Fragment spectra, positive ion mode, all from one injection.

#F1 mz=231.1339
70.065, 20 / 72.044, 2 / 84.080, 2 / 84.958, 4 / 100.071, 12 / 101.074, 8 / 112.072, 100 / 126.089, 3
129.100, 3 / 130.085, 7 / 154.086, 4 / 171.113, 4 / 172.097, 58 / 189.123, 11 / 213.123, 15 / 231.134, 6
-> Likely formula C10H18N2O4 ([M+H]+, ion C10H19N2O4+). RT = 3.8 min

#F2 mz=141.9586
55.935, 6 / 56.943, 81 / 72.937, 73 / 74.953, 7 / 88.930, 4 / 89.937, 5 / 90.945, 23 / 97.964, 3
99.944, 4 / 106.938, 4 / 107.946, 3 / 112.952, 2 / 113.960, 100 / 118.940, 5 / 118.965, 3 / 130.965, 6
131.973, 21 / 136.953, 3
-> Reads as inorganic or metal-containing ion. RT = 3.8 min

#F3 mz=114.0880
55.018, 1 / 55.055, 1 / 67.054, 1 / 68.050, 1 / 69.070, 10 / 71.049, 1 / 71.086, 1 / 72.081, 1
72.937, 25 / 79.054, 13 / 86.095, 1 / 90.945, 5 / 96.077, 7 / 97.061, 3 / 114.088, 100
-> Losses from the precursor: NH3 to 97.061, H2O to 96.077. No formula scored well. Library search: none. RT = 3.9 min

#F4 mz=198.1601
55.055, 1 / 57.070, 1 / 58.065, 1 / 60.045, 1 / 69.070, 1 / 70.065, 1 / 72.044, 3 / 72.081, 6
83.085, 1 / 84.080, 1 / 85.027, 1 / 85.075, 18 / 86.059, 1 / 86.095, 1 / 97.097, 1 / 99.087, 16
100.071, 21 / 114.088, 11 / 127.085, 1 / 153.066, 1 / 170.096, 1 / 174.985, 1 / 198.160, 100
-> Ion formula probably C10H20N3O+. RT = 3.8 min

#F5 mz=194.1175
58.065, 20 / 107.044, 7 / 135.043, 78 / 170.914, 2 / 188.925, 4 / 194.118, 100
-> [M]+ of C11H16NO2; best candidate, uncertain: (4-carboxyphenyl)methyl-trimethylazanium, C[N+](C)(C)Cc1ccc(C(=O)O)cc1. RT = 3.7 min.
Possible structures for C11H16NO2 [M]+ (probability): (4-carboxyphenyl)methyl-trimethylazanium, C[N+](C)(C)Cc1ccc(C(=O)O)cc1, p=58% | (3-carboxyphenyl)methyl-trimethylazanium, C[N+](C)(C)Cc1cccc(C(=O)O)c1, p=6% | not listed, p=36%
Assigned peaks: 58.065 C3H8N+ | 135.043 C8H7O2+ | 194.118 C11H16NO2+ precursor

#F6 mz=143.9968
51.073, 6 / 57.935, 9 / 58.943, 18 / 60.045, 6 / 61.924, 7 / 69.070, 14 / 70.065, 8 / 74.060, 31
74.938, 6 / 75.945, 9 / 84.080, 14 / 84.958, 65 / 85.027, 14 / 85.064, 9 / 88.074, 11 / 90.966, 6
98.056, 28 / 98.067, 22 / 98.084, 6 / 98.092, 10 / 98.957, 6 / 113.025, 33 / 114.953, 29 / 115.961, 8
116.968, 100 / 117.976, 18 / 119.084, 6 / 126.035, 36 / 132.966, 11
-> Reads as inorganic or metal-containing ion. This scan alone may not settle the call. RT = 3.8 min

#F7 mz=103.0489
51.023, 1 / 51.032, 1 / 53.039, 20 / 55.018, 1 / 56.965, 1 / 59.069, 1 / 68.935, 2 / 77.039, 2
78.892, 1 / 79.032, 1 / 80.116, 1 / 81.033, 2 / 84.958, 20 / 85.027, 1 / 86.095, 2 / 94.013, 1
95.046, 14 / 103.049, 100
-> No formula scored well. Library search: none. RT = 3.8 min

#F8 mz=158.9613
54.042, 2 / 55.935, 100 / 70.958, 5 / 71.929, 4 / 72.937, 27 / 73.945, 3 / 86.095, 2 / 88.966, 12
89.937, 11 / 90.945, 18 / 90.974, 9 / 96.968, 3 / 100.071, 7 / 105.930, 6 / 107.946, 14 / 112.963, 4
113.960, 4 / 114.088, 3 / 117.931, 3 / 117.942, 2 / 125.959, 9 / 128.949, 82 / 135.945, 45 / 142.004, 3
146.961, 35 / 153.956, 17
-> Reads as inorganic or metal-containing ion. RT = 3.9 min

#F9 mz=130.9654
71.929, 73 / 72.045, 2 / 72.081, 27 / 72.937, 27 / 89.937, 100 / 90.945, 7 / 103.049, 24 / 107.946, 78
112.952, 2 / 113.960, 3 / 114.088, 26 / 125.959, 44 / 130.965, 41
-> Reads as inorganic or metal-containing ion. RT = 3.9 min

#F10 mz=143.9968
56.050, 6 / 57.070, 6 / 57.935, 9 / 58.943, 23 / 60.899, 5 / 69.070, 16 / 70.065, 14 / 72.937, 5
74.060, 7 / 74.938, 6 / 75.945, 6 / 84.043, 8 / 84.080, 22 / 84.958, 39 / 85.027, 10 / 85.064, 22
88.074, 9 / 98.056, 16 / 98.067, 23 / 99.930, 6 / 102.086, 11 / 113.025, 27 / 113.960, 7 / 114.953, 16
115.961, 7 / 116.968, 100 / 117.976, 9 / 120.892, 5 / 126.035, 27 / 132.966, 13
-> Reads as inorganic or metal-containing ion. This scan alone may not settle the call. RT = 3.9 min

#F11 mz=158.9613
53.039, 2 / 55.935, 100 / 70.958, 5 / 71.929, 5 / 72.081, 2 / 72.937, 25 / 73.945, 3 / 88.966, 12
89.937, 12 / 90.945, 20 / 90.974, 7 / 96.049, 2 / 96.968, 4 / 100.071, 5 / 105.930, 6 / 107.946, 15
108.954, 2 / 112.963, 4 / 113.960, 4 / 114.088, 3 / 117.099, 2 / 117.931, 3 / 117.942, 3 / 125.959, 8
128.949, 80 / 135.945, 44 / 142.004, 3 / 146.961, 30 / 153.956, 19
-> Reads as inorganic or metal-containing ion. RT = 3.8 min

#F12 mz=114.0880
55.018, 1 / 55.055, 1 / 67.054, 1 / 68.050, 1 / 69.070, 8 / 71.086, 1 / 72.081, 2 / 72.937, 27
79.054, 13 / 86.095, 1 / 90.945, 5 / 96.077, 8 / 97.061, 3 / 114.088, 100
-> Losses from the precursor: NH3 to 97.061, H2O to 96.077. No formula scored well. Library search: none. RT = 3.8 min

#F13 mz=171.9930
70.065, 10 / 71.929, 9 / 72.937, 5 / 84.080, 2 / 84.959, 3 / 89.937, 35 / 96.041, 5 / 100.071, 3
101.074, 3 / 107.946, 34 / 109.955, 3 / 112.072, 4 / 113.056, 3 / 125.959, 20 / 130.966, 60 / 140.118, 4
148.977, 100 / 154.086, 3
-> Reads as inorganic or metal-containing ion. RT = 3.9 min

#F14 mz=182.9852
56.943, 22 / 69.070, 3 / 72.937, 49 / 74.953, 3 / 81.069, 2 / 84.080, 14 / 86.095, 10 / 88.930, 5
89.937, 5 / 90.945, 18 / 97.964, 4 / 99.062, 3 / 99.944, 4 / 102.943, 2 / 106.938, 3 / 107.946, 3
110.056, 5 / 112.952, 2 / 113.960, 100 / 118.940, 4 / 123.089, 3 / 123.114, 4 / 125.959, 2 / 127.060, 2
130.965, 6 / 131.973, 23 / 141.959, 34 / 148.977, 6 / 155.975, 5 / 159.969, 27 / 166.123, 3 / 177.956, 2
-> Reads as inorganic or metal-containing ion. RT = 3.8 min

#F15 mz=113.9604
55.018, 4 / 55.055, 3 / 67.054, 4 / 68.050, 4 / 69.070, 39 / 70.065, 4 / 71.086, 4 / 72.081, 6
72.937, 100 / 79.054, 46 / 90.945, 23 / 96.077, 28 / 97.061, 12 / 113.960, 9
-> No formula scored well. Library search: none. RT = 3.9 min

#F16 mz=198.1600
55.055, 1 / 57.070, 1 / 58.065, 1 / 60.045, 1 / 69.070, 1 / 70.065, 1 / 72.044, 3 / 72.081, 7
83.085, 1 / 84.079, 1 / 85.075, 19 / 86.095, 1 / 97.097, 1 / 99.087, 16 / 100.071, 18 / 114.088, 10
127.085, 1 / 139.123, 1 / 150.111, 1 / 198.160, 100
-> Ion formula probably C10H20N3O+. RT = 3.8 min

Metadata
Organism or sample type: Caenorhabditis elegans
Acquired on: Q Exactive HF
Material: spent medium (exo-metabolome)
Genotype: cest-33 mutant
Method: positive ion mode
Dataset: Modular metabolite assembly in C. elegans depends on carboxylesterases and formation of lysosome-related organelles
Repository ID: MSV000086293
